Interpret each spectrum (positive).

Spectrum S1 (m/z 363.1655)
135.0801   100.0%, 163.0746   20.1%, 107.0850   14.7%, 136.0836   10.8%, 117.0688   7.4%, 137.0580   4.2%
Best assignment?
Best ion formula, uncertain: C16H27O9+. tR 223 s.
Peak assignments: 107.0850: C8H11+ | 117.0688: C9H9+ | 135.0801: C9H11O+ | 163.0746: C10H11O2+

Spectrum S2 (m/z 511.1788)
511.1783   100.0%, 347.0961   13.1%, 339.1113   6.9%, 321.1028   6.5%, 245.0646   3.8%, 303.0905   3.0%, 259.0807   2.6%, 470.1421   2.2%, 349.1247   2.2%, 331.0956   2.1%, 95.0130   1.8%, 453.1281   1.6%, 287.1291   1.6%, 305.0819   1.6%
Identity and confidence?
Best ion formula, uncertain: C22H32NaO12+. tR 230 s.
Peak assignments: 95.0130: C5H3O2+ | 245.0646: C10H13O7+ | 259.0807: C11H15O7+ | 303.0905: C9H19O11+ | 321.1028: C9H21O12+ (loss of C13H11Na) | 347.0961: C14H19O10+ (loss of C8H13NaO2) | 349.1247: C16H22NaO7+ (loss of C6H10O5) | 511.1783: C22H32NaO12+ (precursor)

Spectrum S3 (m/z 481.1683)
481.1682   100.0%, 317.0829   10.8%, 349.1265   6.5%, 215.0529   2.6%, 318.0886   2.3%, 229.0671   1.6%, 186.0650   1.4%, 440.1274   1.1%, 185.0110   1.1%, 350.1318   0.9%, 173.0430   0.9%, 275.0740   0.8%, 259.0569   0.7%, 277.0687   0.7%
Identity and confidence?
[M+Na]+ of C21H30O11; a weak lead is Gein, C=CCc1ccc(OC2OC(COC3OCC(O)C(O)C3O)C(O)C(O)C2O)c(OC)c1 or something close to it. tR 237 s.
Peak assignments: 186.0650: C10H11NaO2+• | 215.0529: C7H12NaO6+ | 229.0671: C8H14NaO6+ | 259.0569: C12H12NaO5+ | 275.0740: C9H16NaO8+ | 277.0687: C12H14NaO6+ | 317.0829: C11H18NaO9+ (loss of C10H12O2) | 440.1274: C18H25NaO11+• | 481.1682: C21H30NaO11+ (precursor)
Ranked candidates for C21H30O11 [M+Na]+: Gein, C=CCc1ccc(OC2OC(COC3OCC(O)C(O)C3O)C(O)C(O)C2O)c(OC)c1: 0.14 | Eugenol O-[a-Arabinofuranosyl-(1->6)-b-glucopyranoside], C=CCc1ccc(OC2OC(COC3OC(CO)C(O)C3O)C(O)C(O)C2O)c(OC)c1: 0.09 | 2-Methoxy-4-allylphenyl 6-O-apio-furanosyl-glucopyranoside, C=CCc1ccc(OC2OC(COC3OCC(O)(CO)C3O)C(O)C(O)C2O)c(OC)c1: 0.09 | something else: 0.68

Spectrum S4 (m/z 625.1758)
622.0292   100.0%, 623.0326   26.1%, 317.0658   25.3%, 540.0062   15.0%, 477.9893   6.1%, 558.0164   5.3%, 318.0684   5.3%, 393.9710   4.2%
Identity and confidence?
The ion is C28H33O16+. Much of the strong signal is not assigned to this ion. tR 241 s.

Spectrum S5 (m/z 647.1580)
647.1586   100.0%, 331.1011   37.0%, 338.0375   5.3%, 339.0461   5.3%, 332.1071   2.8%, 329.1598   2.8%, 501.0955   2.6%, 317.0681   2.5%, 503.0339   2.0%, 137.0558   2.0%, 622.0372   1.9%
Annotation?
Likely isorhamnetin-3-O-rutinoside, COc1cc(-c2oc3cc(O)cc(O)c3c(=O)c2OC2OC(COC3OC(C)C(O)C(O)C3O)C(O)C(O)C2O)ccc1O or a close isomer (C28H32O16, [M+Na]+). Likely class: Flavonoids. tR 241 s.
Peak assignments: 329.1598: C16H25O7+ | 331.1011: C14H19O9+ | 338.0375: C16H11NaO7+• | 339.0461: C16H12NaO7+ | 647.1586: C28H32NaO16+ (precursor)

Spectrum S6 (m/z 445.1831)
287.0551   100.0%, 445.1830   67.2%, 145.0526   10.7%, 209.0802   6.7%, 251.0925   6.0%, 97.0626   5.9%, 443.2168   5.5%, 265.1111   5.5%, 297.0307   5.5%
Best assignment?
Best ion formula, uncertain: C23H26N4NaO4+. This ion alone may not settle the call. tR 245 s.
Peak assignments: 97.0626: C4H10NaO+ | 145.0526: C9H7NO+• | 251.0925: C14H11N4O+ (loss of C9H15NaO3) | 287.0551: C16H10NNaO3+• | 445.1830: C23H26N4NaO4+ (precursor)

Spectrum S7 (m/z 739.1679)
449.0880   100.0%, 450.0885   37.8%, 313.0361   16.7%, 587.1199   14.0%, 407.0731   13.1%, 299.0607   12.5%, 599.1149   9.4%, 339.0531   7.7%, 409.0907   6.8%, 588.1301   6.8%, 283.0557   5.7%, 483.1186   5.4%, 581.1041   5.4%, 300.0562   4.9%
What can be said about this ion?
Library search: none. Candidate ion formulas, none certain: C27H35N2O22+ (100% of fragment height). tR 259 s.

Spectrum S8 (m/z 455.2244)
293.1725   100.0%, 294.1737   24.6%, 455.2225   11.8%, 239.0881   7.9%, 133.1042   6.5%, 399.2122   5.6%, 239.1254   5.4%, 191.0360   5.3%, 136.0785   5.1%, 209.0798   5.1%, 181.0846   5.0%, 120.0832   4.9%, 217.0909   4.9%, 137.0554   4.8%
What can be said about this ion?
Ion C21H36NaO9+, likely [M+Na]+ of C21H36O9; structure open. This scan alone may not settle the call. tR 259 s.
Peak assignments: 181.0846: C10H13O3+ | 239.0881: C10H16NaO5+ | 239.1254: C11H20NaO4+ | 293.1725: C15H26NaO4+ (loss of C6H10O5) | 455.2225: C21H36NaO9+ (precursor)

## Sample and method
Source given for the study: food metagenome
Instrument: maXis
Method: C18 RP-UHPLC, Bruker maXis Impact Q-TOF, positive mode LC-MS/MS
Material: food and beverage
Extract: ethanol
Project: Global Foodomics dataset 3500
Accession: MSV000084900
